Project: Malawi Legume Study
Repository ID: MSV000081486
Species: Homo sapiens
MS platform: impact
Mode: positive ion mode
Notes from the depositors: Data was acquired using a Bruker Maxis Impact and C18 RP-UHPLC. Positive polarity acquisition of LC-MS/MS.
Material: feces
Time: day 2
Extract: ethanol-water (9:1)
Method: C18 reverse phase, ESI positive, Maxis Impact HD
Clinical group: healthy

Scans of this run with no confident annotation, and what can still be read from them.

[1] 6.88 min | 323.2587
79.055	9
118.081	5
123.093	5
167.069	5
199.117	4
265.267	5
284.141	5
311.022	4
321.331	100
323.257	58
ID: Tentative composition C20H35O3+. This scan alone may not settle the call. Some main peaks are unassigned, so the spectrum may be mixed.

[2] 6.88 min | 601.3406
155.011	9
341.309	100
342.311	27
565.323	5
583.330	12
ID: Likely the lipid LPI 18:0 (C27H53O12P, [M+H]+).
Peak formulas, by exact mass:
  583.330 = C27H52O11P+ (loss of H2O)
  341.309 = C21H41O3+

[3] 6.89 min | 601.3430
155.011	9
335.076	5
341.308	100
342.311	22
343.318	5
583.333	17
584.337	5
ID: Likely the lipid LPI 18:0 (C27H53O12P, [M+H]+).
Peak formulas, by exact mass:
  343.318 = C21H43O3+
  341.308 = C21H41O3+
  335.076 = C9H20O11P+
  155.011 = C3H8O5P+

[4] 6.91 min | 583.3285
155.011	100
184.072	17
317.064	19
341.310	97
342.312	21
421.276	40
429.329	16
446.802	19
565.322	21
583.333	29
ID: Likely the lipid LPI 18:0 (C27H53O12P, [M+H-H2O]+). This scan alone may not settle the call.

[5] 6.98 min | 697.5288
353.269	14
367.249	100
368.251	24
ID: Likely the lipid PE-Cer 35:1;O2 (C37H75N2O6P, [M+Na]+). Another ion of the same compound would help confirm this.

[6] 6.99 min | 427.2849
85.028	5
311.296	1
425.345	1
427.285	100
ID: Tentative composition C25H40NaO4+. This scan alone may not settle the call.
Peak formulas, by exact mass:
  427.285 = C25H40NaO4+ precursor
  85.028 = C4H5O2+

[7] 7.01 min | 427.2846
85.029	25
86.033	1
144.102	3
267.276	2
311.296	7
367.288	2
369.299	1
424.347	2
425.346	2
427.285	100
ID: Tentative composition C25H40NaO4+. This scan alone may not settle the call.
Peak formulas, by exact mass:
  427.285 = C25H40NaO4+ precursor
  367.288 = C22H39O4+ (loss of C3HNa)
  85.029 = C4H5O2+

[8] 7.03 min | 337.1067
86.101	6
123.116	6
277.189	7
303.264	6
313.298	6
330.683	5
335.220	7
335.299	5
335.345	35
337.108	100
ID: Tentative composition C18H18NaO5+. This scan alone may not settle the call.

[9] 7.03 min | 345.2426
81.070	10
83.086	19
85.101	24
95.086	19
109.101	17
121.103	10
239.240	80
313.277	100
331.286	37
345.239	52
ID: Tentative composition C20H34NaO3+. Another ion of the same compound would help confirm this. Some main peaks are unassigned, so the spectrum may be mixed.

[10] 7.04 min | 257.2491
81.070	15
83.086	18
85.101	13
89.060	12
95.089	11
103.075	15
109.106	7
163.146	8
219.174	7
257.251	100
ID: Tentative formulas, best first: C16H33O2+ (46% of fragment height). Top candidate: [M+H]+ of C16H32O2. Under C16H33O2+: assigned ions: 103.075 C5H11O2+, 85.101 C6H13+, 83.086 C6H11+, 81.070 C6H9+.

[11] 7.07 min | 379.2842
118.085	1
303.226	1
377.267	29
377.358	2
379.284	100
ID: Tentative composition C23H39O4+. This scan alone may not settle the call.

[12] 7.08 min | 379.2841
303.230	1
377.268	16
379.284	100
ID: Tentative composition C23H39O4+. This scan alone may not settle the call.

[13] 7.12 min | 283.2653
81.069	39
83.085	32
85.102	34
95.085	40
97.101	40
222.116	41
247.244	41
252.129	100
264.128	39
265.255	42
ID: Tentative composition C18H35O2+.
Peak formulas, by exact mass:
  265.255 = C18H33O+ (loss of H2O)
  247.244 = C18H31+ (loss of 2 H2O)
  97.101 = C7H13+
  95.085 = C7H11+
  85.102 = C6H13+
  83.085 = C6H11+
  81.069 = C6H9+

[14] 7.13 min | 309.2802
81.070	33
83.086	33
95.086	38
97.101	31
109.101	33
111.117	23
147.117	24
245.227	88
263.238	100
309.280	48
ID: Tentatively the lipid FA 18:2 ethyl ester (C20H36O2, [M+H]+).
Peak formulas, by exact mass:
  309.280 = C20H37O2+ precursor
  263.238 = C18H31O+ (loss of C2H6O)
  245.227 = C18H29+ (loss of C2H8O2)
  147.117 = C11H15+
  111.117 = C8H15+
  109.101 = C8H13+
  97.101 = C7H13+
  95.086 = C7H11+
  83.086 = C6H11+
  81.070 = C6H9+

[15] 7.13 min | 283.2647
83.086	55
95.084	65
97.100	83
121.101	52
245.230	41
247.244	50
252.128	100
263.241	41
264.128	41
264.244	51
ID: The ion is C18H35O2+.
Peak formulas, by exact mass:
  247.244 = C18H31+ (loss of 2 H2O)
  121.101 = C9H13+
  97.100 = C7H13+
  95.084 = C7H11+
  83.086 = C6H11+
